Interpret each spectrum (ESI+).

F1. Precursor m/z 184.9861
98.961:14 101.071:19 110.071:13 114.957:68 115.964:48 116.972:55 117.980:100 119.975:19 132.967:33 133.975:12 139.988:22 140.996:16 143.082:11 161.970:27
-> Likely inorganic or metal-containing ion. A better scan would help confirm this. Retention 7.8 min.

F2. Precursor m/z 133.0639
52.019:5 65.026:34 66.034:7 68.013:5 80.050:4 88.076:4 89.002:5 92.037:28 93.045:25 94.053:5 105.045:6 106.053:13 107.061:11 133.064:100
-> Best ion formula, uncertain: C9H9O+. This spectrum alone may not be enough to confirm it. Retention 7.8 min.

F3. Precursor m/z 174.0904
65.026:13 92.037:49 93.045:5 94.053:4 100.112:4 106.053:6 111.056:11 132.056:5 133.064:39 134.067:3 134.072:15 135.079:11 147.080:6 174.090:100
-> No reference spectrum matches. No confident formula. Losses from the precursor: HCN to 147.080. Low-mass fragments fit 100.112 C6H14N+. Retention 7.8 min.

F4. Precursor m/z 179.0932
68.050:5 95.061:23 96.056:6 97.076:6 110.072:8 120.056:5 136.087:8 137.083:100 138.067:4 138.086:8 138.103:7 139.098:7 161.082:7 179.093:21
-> Ion C8H11N4O+, likely [M+H]+ of C8H10N4O; structure open. Retention 7.9 min.

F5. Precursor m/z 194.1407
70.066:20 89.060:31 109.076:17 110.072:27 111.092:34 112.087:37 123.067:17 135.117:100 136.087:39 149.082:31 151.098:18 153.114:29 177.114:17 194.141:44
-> The ion is C9H16N5+. Another ion of the same compound would help confirm this. Retention 7.9 min.

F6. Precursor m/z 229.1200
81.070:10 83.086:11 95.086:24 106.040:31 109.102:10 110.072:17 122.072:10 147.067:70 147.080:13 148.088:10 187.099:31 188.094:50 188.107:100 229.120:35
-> Best ion formula, uncertain: C11H13N6+. This spectrum alone may not be enough to confirm it. Retention 7.9 min.

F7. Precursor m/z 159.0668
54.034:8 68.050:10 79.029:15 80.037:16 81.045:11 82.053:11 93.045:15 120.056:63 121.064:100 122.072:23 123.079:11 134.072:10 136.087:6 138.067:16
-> Best ion formula, uncertain: C8H7N4+. Another ion of the same compound would help confirm this. Retention 7.9 min.

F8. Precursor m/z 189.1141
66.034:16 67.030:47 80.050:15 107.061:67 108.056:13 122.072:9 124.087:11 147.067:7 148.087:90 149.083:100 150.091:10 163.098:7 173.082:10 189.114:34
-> The ion is C10H13N4+. A better scan would help confirm this. Retention 7.9 min.

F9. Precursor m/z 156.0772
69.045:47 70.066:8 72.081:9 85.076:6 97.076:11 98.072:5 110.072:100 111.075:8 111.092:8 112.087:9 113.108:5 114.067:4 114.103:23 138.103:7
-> [M+H]+ of C6H9N3O2; best candidate, uncertain: histidine, NC(Cc1c[nH]cn1)C(=O)O. Retention 8.0 min.
Structure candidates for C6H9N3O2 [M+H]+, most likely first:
  histidine, NC(Cc1c[nH]cn1)C(=O)O, p=63%
  other, p=37%

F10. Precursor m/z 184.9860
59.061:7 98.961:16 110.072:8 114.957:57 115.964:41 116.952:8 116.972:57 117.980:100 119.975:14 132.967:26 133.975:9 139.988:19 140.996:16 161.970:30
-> Likely inorganic or metal-containing ion. A better scan would help confirm this. Retention 8.0 min.

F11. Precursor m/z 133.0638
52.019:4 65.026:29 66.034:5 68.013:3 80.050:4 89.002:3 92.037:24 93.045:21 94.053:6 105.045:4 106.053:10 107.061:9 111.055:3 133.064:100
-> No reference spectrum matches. No confident formula. Losses from the precursor: HCN to 106.053. Low-mass fragments fit 66.034 C4H4N+. Retention 8.0 min.

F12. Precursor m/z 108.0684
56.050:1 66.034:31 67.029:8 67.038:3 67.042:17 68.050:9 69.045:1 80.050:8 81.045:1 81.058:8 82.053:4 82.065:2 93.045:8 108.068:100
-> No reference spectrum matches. No confident formula. Losses from the precursor: HCN to 81.058. Low-mass fragments fit 80.050 C5H6N+, 68.050 C4H6N+, 67.029 C3H3N2+, 66.034 C4H4N+. Retention 8.0 min.

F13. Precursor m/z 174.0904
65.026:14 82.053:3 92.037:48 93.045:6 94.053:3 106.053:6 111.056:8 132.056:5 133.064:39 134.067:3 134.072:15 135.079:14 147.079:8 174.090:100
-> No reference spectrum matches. No confident formula. Losses from the precursor: HCN to 147.079. Retention 8.0 min.

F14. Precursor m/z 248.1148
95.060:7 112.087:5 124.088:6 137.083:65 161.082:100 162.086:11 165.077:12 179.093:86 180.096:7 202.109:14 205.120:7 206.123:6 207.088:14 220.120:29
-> Best ion formula, uncertain: C11H14N5O2+. Retention 8.0 min.

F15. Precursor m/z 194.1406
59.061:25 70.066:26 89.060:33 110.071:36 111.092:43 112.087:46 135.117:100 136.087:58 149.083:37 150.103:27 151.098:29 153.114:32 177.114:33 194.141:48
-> The ion is C9H16N5+. Another ion of the same compound would help confirm this. Retention 8.1 min.

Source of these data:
Mass spectrometer: Q Exactive
Run details: run type: blank
Study: Nicotine Feeding Response Metabolomics
